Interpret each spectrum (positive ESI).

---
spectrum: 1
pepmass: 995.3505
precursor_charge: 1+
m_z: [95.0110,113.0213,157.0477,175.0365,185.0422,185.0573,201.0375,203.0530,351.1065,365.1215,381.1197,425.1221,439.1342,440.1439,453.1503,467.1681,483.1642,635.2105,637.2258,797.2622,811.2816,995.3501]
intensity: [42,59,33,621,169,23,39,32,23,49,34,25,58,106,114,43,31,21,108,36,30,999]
ion: ["C3H4NaO2+","C3H6NaO3+","C5H10NaO4+","C8H8NaO3+","C6H10NaO5+",null,"C6H10NaO6+","C6H12NaO6+",null,"C16H22NaO8+","C18H21O9+","C21H22NaO8+","C31H19O3+","C22H25NaO8+•","C32H21O3+","C24H28NaO8+",null,null,"C32H38NaO12+","C38H46NaO17+ (C10H14O4 lost)",null,"C48H60NaO21+ precursor"]
Interpretation: Likely formula C48H60O21 ([M+Na]+, ion C48H60NaO21+). Class: Lignan glycosides. It comes off at 229 s.
Possible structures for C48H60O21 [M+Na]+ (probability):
COc1cc(C(O)C(CO)Oc2c(OC)cc(C3OCC4C(c5cc(OC)c(OC(COC6OC(CO)C(O)C(O)C6O)C(O)c6ccc(O)c(OC)c6)c(OC)c5)OCC34)cc2OC)ccc1O (in silico) (0.09)
COc1cc(C(O)C(CO)Oc2c(OC)cc(C3OCC4C(c5cc(OC)c(OC(CO)C(OC6OC(CO)C(O)C(O)C6O)c6ccc(O)c(OC)c6)c(OC)c5)OCC34)cc2OC)ccc1O (in silico) (0.03)
other (0.88)

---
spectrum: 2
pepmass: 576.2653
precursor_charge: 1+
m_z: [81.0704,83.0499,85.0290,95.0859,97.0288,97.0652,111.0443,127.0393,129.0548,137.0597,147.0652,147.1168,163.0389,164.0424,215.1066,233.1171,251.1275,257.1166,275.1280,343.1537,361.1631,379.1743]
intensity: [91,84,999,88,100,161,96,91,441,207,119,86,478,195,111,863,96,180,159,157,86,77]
ion: ["C6H9+","C5H7O+","C4H5O2+","C7H11+","C5H5O2+","C6H9O+","C6H7O2+","C6H7O3+","C6H9O3+","C8H9O2+","C6H11O4+","C11H15+","C9H7O3+",null,"C14H15O2+","C14H17O3+","C14H19O4+","C16H17O3+","C16H19O4+",null,null,"C20H27O7+ (C6H15NO6 lost)"]
Interpretation: Likely formula C26H38O13 ([M+NH4]+, ion C26H42NO13+). This scan alone may not settle the call. It comes off at 222 s.

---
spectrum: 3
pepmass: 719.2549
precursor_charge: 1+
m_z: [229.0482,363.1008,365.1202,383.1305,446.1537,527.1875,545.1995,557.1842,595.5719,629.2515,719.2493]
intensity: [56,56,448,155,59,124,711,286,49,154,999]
ion: ["C11H10NaO4+","C25H15O3+","C16H22NaO8+","C16H24NaO9+",null,null,"C26H34NaO11+ (C7H10O5 lost)","C23H34NaO14+ (C10H10O2 lost)",null,null,"C33H44NaO16+ precursor"]
Interpretation: Likely formula C33H44O16 ([M+Na]+, ion C33H44NaO16+). It comes off at 257 s.

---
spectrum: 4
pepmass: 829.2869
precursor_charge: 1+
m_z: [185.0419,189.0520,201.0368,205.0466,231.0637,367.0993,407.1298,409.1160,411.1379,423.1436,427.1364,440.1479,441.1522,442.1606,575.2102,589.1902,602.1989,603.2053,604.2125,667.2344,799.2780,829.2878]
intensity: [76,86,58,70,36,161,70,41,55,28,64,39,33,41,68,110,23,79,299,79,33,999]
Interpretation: Mass differences fit CH2O to 799.2780, C6H10O5 to 667.2344. No formula scored well. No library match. It comes off at 216 s.

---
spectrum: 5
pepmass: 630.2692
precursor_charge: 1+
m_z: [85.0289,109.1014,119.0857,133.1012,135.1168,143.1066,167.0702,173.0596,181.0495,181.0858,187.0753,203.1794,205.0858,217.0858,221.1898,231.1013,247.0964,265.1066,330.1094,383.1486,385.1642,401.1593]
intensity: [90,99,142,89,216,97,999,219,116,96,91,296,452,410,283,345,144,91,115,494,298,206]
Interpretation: Tentative formulas, best first: C36H40NO9+, score 0.63. Assuming C36H40NO9+: assigned ions: 401.1593 C22H25O7+, 385.1642 C22H25O6+, 383.1486 C22H23O6+, 265.1066 C14H17O5+, 247.0964 C14H15O4+, 231.1013 C14H15O3+, 221.1898 C15H25O+, 217.0858 C13H13O3+, 205.0858 C12H13O3+, 203.1794 C15H23+, 187.0753 C12H11O2+, 181.0858 C10H13O3+, 181.0495 C9H9O4+, 173.0596 C11H9O2+, 167.0702 C9H11O3+, 143.1066 C8H15O2+, 135.1168 C10H15+, 133.1012 C10H13+, 119.0857 C9H11+, 109.1014 C8H13+, 85.0289 C4H5O2+. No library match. It comes off at 204 s.

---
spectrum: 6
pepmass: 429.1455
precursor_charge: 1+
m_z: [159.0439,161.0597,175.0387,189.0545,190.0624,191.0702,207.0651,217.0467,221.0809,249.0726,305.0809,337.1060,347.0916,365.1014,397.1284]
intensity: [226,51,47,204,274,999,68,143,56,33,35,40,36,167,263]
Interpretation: Tentative formulas, best first: C15H30N2O8PS+, score 0.57. Assuming C15H30N2O8PS+: fragments: 221.0809 C12H13O4+, 207.0651 C11H11O4+, 191.0702 C11H11O3+, 190.0624 C7H13NO3P+, 189.0545 C11H9O3+, 175.0387 C10H7O3+, 161.0597 C10H9O2+, 159.0439 C10H7O2+. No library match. It comes off at 269 s.

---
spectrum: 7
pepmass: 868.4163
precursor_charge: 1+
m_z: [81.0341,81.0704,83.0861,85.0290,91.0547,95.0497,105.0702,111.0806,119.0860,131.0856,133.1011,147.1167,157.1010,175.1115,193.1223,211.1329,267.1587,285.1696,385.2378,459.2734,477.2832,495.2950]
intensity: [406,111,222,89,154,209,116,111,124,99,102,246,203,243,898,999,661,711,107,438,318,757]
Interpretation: Fragments with one fitting formula: 157.1010 C12H13+, 147.1167 C11H15+, 133.1011 C10H13+, 131.0856 C10H11+, 119.0860 C9H11+, 111.0806 C7H11O+, 105.0702 C8H9+, 95.0497 C6H7O+, 91.0547 C7H7+, 85.0290 C4H5O2+, 83.0861 C6H11+, 81.0704 C6H9+. Often a marker: 91.0547 (benzyl or tropylium); isomers are possible. No formula scored well. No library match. It comes off at 237 s.

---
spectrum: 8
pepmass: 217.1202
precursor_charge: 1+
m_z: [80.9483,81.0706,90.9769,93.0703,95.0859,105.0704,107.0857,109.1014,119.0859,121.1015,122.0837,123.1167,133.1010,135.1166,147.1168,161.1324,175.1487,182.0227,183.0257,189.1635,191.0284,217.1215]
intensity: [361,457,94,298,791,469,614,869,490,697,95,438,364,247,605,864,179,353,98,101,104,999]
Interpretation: Fragments with one fitting formula: 161.1324 C12H17+, 147.1168 C11H15+, 135.1166 C10H15+, 133.1010 C10H13+, 123.1167 C9H15+, 121.1015 C9H13+, 119.0859 C9H11+, 109.1014 C8H13+, 107.0857 C8H11+, 105.0704 C8H9+, 95.0859 C7H11+, 93.0703 C7H9+. No formula scored well. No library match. It comes off at 269 s.

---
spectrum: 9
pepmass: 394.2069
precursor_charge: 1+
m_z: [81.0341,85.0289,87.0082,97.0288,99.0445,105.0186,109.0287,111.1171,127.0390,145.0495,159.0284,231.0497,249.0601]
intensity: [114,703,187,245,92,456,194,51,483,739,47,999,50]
ion: ["C5H5O+","C4H5O2+","C3H3O3+","C5H5O2+","C5H7O2+","C3H5O4+","C6H5O2+","C8H15+","C6H7O3+","C6H9O4+","C6H7O5+",null,"C9H13O8+ (C8H19NO lost)"]
Interpretation: Likely formula C17H28O9 ([M+NH4]+, ion C17H32NO9+). It comes off at 247 s.

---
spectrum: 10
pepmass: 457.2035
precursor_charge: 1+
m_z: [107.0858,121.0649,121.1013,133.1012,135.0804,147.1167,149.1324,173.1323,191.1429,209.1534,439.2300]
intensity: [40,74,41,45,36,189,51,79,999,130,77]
ion: [null,"C8H9O+","C9H13+","C10H13+",null,"C11H15+","C11H17+","C13H17+","C13H19O+","C13H21O2+",null]
Interpretation: Best ion formula, uncertain: C20H34NaO10+. Another ion of the same compound would help confirm this. It comes off at 228 s.

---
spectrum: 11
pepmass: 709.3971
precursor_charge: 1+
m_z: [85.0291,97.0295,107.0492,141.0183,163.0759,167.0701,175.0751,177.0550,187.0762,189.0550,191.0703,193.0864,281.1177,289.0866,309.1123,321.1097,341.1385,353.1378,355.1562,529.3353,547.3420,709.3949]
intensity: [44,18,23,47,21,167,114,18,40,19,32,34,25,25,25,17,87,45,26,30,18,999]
ion: ["C4H5O2+","C5H5O2+","C7H7O+","C6H5O4+","C10H11O2+","C9H11O3+","C11H11O2+","C10H9O3+","C12H11O2+","C11H9O3+","C11H11O3+","C11H13O3+","C18H17O3+","C19H13O3+","C19H17O4+",null,"C20H21O5+","C21H21O5+",null,"C26H50NaO9+ (C6H12O6 lost)",null,"C32H62NaO15+ precursor"]
Interpretation: Best ion formula, uncertain: C32H62NaO15+. Another ion of the same compound would help confirm this. It comes off at 211 s.

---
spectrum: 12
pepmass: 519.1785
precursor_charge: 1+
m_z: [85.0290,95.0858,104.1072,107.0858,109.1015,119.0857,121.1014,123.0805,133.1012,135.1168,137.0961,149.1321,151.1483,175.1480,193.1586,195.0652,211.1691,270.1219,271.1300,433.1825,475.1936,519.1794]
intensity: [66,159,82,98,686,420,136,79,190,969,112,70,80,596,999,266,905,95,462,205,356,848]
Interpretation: Fragments with one fitting formula: 151.1483 C11H19+, 149.1321 C11H17+, 137.0961 C9H13O+, 135.1168 C10H15+, 133.1012 C10H13+, 123.0805 C8H11O+, 121.1014 C9H13+, 119.0857 C9H11+, 109.1015 C8H13+, 107.0858 C8H11+, 104.1072 C5H14NO+, 95.0858 C7H11+, 85.0290 C4H5O2+. Tentative formulas, best first: C19H32N2NaO13+, score 0.18. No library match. It comes off at 207 s.

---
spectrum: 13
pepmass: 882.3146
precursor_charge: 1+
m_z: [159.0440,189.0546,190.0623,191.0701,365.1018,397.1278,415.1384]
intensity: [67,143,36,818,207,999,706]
ion: ["C10H7O2+","C11H9O3+",null,"C11H11O3+","C21H17O6+","C22H21O7+","C22H23O8+"]
Interpretation: Best ion formula, uncertain: C44H52NO18+. Another ion of the same compound would help confirm this. It comes off at 258 s.

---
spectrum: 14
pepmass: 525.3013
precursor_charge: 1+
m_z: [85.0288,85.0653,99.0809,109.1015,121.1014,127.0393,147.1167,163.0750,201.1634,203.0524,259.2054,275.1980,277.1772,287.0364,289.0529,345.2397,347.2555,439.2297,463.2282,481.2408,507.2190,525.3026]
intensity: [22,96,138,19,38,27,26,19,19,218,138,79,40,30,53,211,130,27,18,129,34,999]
ion: ["C4H5O2+","C5H9O+","C6H11O+","C8H13+","C9H13+","C6H7O3+","C11H15+","C10H11O2+","C15H21+","C6H12NaO6+","C18H27O+","C16H28NaO2+","C15H26NaO3+",null,"C9H14NaO9+","C20H34NaO3+ (C6H12O6 lost)","C20H36NaO3+ (C6H10O6 lost)","C21H36NaO8+ (C5H10O lost)",null,"C23H38NaO9+ (C3H8 lost)",null,"C26H46NaO9+ precursor"]
Interpretation: Likely formula C26H46O9 ([M+Na]+, ion C26H46NaO9+). This scan alone may not settle the call. It comes off at 240 s.

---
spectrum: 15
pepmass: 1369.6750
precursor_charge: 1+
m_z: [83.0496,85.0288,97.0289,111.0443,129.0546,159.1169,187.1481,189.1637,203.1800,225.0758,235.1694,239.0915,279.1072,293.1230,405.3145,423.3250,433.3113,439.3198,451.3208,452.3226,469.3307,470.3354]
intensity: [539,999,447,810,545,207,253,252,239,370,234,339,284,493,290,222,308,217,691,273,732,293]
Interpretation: Fragments with one fitting formula: 159.1169 C12H15+, 129.0546 C6H9O3+, 111.0443 C6H7O2+, 97.0289 C5H5O2+, 85.0288 C4H5O2+, 83.0496 C5H7O+. No formula scored well. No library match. It comes off at 239 s.

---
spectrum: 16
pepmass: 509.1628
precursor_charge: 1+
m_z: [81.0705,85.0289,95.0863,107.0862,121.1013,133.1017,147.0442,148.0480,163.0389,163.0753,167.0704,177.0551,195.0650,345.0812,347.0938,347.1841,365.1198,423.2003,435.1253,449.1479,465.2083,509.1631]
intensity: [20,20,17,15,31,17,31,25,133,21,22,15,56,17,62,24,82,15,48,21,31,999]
ion: ["C6H9+","C4H5O2+","C7H11+","C8H11+","C9H13+","C10H13+","C9H7O2+",null,"C9H7O3+","C10H11O2+","C9H11O3+","C10H9O3+","C10H11O4+","C14H17O10+ (C8H13NaO2 lost)",null,"C18H28NaO5+ (C4H2O7 lost)",null,null,"C19H24NaO10+ (C3H6O2 lost)",null,null,"C22H30NaO12+ precursor"]
Interpretation: Best ion formula, uncertain: C22H30NaO12+. It comes off at 209 s.

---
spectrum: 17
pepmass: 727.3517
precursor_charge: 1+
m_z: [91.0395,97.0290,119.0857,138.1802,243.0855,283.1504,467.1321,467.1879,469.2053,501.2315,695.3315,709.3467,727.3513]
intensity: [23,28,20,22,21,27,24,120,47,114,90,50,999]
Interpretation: Fragments with one fitting formula: 119.0857 C9H11+, 97.0290 C5H5O2+, 91.0395 C3H7O3+. No formula scored well. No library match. It comes off at 267 s.

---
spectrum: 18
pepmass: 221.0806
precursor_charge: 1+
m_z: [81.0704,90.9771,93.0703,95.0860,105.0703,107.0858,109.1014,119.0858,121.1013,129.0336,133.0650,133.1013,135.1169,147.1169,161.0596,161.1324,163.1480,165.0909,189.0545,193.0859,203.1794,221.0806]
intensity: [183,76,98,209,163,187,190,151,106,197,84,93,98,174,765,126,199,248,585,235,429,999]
ion: ["C6H9+ (C6H4O4 lost)",null,"C7H9+ (C5H4O4 lost)",null,"C8H9+ (C4H4O4 lost)","C8H11+ (C4H2O4 lost)",null,"C9H11+ (C3H2O4 lost)","C9H13+ (C3O4 lost)","C9H5O+ (C3H8O3 lost)","C9H9O+ (C3H4O3 lost)","C10H13+ (C2O4 lost)",null,null,"C10H9O2+ (C2H4O2 lost)",null,null,"C10H13O2+ (C2O2 lost)","C11H9O3+ (CH4O lost)","C11H13O3+ (CO lost)",null,"C12H13O4+ precursor"]
Interpretation: Likely formula C12H12O4 ([M+H]+, ion C12H13O4+). It comes off at 245 s.
Possible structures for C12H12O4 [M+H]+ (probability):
dimethyl cubane-1,4-dicarboxylate, COC(=O)C12C3C4C1C1C2C3C41C(=O)OC (0.36)
dimethyl cubane-1,2-dicarboxylate, COC(=O)C12C3C4C5C3C1(C(=O)OC)C5C42 (0.08)
3,4-dimethoxy-2-phenyl-2H-furan-5-one, COC1=C(OC)C(c2ccccc2)OC1=O (0.04)
other (0.52)

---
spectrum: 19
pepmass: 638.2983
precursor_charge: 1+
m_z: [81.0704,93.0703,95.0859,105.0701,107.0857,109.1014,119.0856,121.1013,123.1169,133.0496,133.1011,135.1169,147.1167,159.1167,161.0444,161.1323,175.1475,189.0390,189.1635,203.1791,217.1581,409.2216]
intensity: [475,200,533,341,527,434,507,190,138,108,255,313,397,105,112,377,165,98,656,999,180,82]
ion: ["C6H9+","C7H9+","C7H11+","C8H9+","C8H11+","C8H13+","C9H11+","C9H13+","C9H15+","C5H9O4+","C10H13+","C10H15+","C11H15+","C12H15+","C6H9O5+","C12H17+","C13H19+","C7H9O6+","C14H21+","C15H23+","C15H21O+","C22H33O7+"]
Interpretation: Likely formula C28H44O15 ([M+NH4]+, ion C28H48NO15+). It comes off at 257 s.

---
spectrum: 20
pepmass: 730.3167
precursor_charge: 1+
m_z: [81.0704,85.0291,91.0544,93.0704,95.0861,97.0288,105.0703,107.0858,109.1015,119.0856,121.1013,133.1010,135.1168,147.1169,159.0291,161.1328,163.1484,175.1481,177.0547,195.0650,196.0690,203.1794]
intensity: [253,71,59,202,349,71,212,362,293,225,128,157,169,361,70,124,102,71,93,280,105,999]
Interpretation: Fragments with one fitting formula: 163.1484 C12H19+, 161.1328 C12H17+, 159.0291 C6H7O5+, 147.1169 C11H15+, 135.1168 C10H15+, 133.1010 C10H13+, 121.1013 C9H13+, 119.0856 C9H11+, 109.1015 C8H13+, 107.0858 C8H11+, 105.0703 C8H9+, 97.0288 C5H5O2+, 95.0861 C7H11+, 93.0704 C7H9+, 91.0544 C7H7+, 81.0704 C6H9+. No formula scored well. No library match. It comes off at 223 s.

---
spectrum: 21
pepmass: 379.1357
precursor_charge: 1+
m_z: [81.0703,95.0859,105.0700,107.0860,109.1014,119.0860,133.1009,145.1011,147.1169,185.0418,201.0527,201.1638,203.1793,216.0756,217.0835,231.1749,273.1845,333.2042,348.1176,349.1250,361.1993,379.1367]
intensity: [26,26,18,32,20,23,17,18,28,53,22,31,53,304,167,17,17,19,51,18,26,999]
ion: ["C6H9+","C7H11+","C8H9+","C8H11+","C8H13+","C9H11+","C10H13+","C11H13+","C11H15+","C6H10NaO5+ (C11H14O3 lost)","C10H10NaO3+ (C7H14O5 lost)",null,null,"C11H13NaO3+•","C11H14NaO3+ (C6H10O5 lost)",null,null,null,"C16H21NaO7+•","C16H22NaO7+ (CH2O lost)",null,"C17H24NaO8+ precursor"]
Interpretation: [M+Na]+ of C17H24O8; a weak lead is Acantrifoside E, CC=Cc1cc(OC)c(OC2OC(CO)C(O)C(O)C2O)c(OC)c1 or something close to it. It comes off at 225 s.

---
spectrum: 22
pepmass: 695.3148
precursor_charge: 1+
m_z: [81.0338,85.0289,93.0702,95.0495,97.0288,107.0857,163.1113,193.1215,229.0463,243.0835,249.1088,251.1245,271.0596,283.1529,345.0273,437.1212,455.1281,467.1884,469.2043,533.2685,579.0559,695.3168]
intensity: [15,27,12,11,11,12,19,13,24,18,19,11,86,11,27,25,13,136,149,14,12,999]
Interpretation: Fragments with one fitting formula: 107.0857 C8H11+, 97.0288 C5H5O2+, 95.0495 C6H7O+, 93.0702 C7H9+, 85.0289 C4H5O2+, 81.0338 C5H5O+. No formula scored well. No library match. It comes off at 263 s.

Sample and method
Species: Stachytarpheta cayennensis
MS platform: Q Exactive
Method: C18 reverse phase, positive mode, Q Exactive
Material: plant
Extract: methanol-water (4:1)
Latitude and longitude as deposited: 21.62 N, 158.01 W
Project: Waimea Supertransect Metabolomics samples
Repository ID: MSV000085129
